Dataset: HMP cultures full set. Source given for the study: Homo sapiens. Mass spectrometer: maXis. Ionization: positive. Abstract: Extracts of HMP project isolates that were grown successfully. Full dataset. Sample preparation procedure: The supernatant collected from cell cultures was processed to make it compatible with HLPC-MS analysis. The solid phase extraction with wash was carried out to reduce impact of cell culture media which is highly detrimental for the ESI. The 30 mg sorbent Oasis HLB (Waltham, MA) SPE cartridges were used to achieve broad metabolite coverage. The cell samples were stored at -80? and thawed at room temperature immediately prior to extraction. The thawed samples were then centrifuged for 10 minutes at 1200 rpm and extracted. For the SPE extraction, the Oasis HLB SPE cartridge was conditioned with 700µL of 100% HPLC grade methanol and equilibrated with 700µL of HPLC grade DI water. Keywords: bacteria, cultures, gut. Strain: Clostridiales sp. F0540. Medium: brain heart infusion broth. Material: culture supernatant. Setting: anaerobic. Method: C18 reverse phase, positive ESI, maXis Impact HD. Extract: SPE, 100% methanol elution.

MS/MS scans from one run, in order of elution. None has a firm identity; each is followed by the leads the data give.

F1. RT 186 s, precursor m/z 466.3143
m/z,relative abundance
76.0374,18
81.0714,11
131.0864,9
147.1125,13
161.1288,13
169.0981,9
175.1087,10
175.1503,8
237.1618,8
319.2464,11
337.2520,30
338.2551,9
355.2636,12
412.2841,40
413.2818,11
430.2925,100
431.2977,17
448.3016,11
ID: Tentatively glycohyocholic acid, CC(CCC(=O)NCC(=O)O)C1CCC2C3C(O)C(O)C4CC(O)CCC4(C)C3CCC12C or a related isomer (C26H43NO6, [M+H]+). Class: Steroids and steroid derivatives.
Fragment ions: m/z 131.0864 C10H11+; m/z 237.1618 C18H21+; m/z 319.2464 C17H35O5+; m/z 337.2520 C24H33O+; m/z 355.2636 C24H35O2+; m/z 412.2841 C26H38NO3+ (3 H2O lost); m/z 430.2925 C26H40NO4+ (2 H2O lost); m/z 448.3016 C26H42NO5+ (H2O lost)

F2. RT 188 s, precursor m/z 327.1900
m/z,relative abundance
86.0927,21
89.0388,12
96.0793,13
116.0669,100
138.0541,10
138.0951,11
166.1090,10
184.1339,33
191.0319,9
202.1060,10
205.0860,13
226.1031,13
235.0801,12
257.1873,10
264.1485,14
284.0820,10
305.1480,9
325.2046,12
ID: Ion formula probably C16H27N2O5+. A better scan would help confirm this.

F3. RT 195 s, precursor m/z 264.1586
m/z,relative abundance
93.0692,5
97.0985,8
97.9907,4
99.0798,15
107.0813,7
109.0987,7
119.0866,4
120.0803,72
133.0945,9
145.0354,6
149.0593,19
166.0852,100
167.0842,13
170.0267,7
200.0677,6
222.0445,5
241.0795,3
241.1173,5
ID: [M+H]+ of C15H21NO3; best candidate, uncertain: Phe-C6:0, CCCCCC(=O)NC(Cc1ccccc1)C(=O)O. Class: Carboxylic acids and derivatives.
Fragment ions: m/z 93.0692 C7H9+; m/z 99.0798 C6H11O+; m/z 149.0593 C9H9O2+; m/z 166.0852 C9H12NO2+ (C6H10O lost); m/z 167.0842 C13H11+ (C2H11NO3 lost)
Structure candidates for C15H21NO3 [M+H]+, most likely first: 63% Phe-C6:0, CCCCCC(=O)NC(Cc1ccccc1)C(=O)O; 7% 2-(4-methylpentanoylamino)-3-phenylpropanoic acid, CC(C)CCC(=O)NC(Cc1ccccc1)C(=O)O; 30% not listed

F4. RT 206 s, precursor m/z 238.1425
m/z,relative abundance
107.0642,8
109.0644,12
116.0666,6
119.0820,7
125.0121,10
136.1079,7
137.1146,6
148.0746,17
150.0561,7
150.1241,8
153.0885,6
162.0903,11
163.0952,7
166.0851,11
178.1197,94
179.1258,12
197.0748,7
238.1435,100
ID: The ion is C13H20NO3+. A better scan would help confirm this.

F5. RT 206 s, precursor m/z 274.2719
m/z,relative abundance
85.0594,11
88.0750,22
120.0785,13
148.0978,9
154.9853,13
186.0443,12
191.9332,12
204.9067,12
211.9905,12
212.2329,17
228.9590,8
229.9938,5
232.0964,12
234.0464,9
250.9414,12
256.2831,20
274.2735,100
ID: Ion formula probably C16H36NO2+. A better scan would help confirm this. Much of the strong signal is not assigned to this ion.

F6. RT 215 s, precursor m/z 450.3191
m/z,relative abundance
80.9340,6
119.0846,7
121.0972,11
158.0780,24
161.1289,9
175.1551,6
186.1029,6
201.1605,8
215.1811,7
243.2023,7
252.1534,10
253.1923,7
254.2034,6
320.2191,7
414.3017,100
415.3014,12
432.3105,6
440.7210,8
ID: Tentatively glycodeoxycholic acid, CC(CCC(=O)NCC(=O)O)C1CCC2C3CCC4CC(O)CCC4(C)C3CC(O)C12C or a related isomer (C26H43NO5, [M+H]+).
Fragment ions: m/z 119.0846 C9H11+; m/z 320.2191 C19H30NO3+; m/z 414.3017 C26H40NO3+ (2 H2O lost); m/z 432.3105 C26H42NO4+ (H2O lost)
Structure candidates for C26H43NO5 [M+H]+, most likely first: 47% glycodeoxycholic acid, CC(CCC(=O)NCC(=O)O)C1CCC2C3CCC4CC(O)CCC4(C)C3CC(O)C12C; 53% not listed

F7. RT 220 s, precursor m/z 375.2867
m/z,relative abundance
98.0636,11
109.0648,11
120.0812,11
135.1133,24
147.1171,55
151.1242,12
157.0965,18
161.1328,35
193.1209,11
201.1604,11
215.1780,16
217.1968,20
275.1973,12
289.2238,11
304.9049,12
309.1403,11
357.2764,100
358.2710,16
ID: Mass differences fit H2O to 357.2764. Low-mass fragments fit 161.1328 C12H17+, 147.1171 C11H15+. Formula candidates: C19H39N2O5+, score 0.28; C22H40NaO3+, score 0.13. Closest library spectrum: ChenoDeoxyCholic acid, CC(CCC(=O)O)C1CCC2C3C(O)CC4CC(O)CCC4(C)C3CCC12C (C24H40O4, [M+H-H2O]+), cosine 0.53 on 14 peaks; too weak to name it.

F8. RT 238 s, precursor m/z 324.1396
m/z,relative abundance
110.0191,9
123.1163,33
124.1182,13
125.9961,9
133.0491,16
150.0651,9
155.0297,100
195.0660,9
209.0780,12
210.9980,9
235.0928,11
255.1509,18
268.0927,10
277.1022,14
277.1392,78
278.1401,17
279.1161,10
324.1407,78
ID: The ion is C14H23NNaO6+. A better scan would help confirm this.

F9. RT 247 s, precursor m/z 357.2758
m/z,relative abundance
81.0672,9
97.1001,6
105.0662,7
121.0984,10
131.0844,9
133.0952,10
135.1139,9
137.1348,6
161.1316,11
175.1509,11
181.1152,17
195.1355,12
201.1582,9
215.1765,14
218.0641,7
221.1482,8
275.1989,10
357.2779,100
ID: The ion is C24H37O2+. A better scan would help confirm this.

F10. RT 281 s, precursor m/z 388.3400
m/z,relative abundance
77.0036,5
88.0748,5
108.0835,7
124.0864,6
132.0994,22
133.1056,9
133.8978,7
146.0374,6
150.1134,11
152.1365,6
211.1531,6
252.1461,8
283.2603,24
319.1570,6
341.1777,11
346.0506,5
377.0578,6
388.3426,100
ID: Ion formula probably C22H46NO4+. A better scan would help confirm this.

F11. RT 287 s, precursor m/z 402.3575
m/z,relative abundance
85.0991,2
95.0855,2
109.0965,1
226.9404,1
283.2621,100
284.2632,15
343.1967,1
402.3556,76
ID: Likely 2-hexadecanoyloxyethyl-bis(2-hydroxyethyl)-methylazanium, CCCCCCCCCCCCCCCC(=O)OCC[N+](C)(CCO)CCO or a close isomer (C23H48NO4, [M]+).
Fragment ions: m/z 283.2621 C18H35O2+; m/z 402.3556 C23H48NO4+ precursor
Structure candidates, most likely first: 70% 2-hexadecanoyloxyethyl-bis(2-hydroxyethyl)-methylazanium, CCCCCCCCCCCCCCCC(=O)OCC[N+](C)(CCO)CCO as [M]+; 5% 2-[2-[2-(methylamino)ethoxy]ethoxy]ethyl hexadecanoate, CCCCCCCCCCCCCCCC(=O)OCCOCCOCCNC as [M+H]+; 25% not listed

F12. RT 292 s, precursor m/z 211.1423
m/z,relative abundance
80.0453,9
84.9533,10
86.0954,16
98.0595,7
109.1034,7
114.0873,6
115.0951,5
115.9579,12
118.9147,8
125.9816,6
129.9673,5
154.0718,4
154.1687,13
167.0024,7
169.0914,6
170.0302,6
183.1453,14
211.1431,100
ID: The ion is C11H19N2O2+. A better scan would help confirm this.

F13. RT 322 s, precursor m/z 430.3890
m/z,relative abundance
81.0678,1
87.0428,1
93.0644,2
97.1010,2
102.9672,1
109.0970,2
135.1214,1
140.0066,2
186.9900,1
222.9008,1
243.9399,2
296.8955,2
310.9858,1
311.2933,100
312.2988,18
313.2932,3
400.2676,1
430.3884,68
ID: The ion is C25H52NO4+. A better scan would help confirm this.
Fragment ions: m/z 311.2933 C20H39O2+; m/z 430.3884 C25H52NO4+ precursor
Structure candidates for C25H52NO4 [M]+, most likely first: 35% bis(2-hydroxyethyl)-methyl-(2-octadecanoyloxyethyl)azanium, CCCCCCCCCCCCCCCCCC(=O)OCC[N+](C)(CCO)CCO; 65% not listed

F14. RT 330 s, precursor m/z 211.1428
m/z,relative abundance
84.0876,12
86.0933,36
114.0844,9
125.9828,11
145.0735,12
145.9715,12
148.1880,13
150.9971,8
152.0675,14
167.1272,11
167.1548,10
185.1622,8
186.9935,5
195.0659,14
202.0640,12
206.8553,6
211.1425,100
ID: The ion is C11H19N2O2+. A better scan would help confirm this. Much of the strong signal is not assigned to this ion.

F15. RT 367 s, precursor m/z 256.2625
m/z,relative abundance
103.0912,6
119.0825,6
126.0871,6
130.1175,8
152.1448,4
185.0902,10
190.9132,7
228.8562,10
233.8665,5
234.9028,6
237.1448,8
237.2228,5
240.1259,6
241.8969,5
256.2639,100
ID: Ion formula probably C16H34NO+. A better scan would help confirm this.

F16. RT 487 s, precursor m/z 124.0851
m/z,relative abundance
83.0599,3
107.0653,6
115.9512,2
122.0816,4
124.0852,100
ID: Ion formula probably C4H11N3Na+. A better scan would help confirm this.

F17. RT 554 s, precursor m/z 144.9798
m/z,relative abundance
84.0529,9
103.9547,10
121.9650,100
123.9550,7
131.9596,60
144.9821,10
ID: Likely inorganic or metal-containing ion.

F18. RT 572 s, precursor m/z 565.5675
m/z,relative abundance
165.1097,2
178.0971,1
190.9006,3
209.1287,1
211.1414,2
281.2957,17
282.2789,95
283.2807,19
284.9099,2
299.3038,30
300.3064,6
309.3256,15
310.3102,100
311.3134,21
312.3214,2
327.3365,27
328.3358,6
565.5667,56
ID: Likely N-[2-(hexadecanoylamino)ethyl]octadecanamide, CCCCCCCCCCCCCCCCCC(=O)NCCNC(=O)CCCCCCCCCCCCCCC or a close isomer (C36H72N2O2, [M+H]+). Class: Fatty Acyls.
Fragment ions: m/z 281.2957 C18H37N2+; m/z 282.2789 C18H36NO+; m/z 299.3038 C18H39N2O+; m/z 309.3256 C20H41N2+; m/z 310.3102 C20H40NO+; m/z 327.3365 C20H43N2O+; m/z 565.5667 C36H73N2O2+ precursor
Structure candidates for C36H72N2O2 [M+H]+, most likely first: 73% N-[2-(hexadecanoylamino)ethyl]octadecanamide, CCCCCCCCCCCCCCCCCC(=O)NCCNC(=O)CCCCCCCCCCCCCCC; 27% not listed

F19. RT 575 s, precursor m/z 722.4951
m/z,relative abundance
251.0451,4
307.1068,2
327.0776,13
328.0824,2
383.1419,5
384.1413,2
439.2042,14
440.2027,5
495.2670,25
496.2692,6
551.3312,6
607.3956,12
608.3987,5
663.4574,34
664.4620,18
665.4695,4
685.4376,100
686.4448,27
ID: Formula candidates: C37H73NO10P+, score 0.23. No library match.

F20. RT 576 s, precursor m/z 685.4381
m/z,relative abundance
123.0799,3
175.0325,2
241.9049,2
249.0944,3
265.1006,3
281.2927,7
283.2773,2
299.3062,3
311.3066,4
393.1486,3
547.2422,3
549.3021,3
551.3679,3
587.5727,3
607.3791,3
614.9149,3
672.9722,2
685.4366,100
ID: Ion formula probably C42H63NaO4P+. A better scan would help confirm this.

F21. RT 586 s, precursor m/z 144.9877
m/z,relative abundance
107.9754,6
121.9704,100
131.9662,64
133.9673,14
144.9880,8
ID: Likely inorganic or metal-containing ion. A better scan would help confirm this.
